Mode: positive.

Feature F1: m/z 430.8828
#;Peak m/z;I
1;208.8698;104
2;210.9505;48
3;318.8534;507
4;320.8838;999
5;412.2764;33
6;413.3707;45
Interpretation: Likely inorganic or metal-containing ion. This scan alone may not settle the call. Eluted at 76.1 min.

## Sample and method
Sample origin: Homo sapiens
MS platform: LTQ Orbitrap Velos
Preparation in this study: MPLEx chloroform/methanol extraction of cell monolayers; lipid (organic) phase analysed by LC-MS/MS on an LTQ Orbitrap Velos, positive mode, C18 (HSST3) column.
Sample metadata: method: lipidomics LC-MS/MS, positive mode, C18 column, LTQ Orbitrap Velos; strain: Calu-3; material: cultured lung cells, lipid extract; extract: MPLEx chloroform/methanol, organic phase (lipids); treatment: pandemic H1N1 influenza virus (Cal04); time: 36 h
Data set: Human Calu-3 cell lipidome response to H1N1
Keywords: omics, lipidomics, H7N9
MassIVE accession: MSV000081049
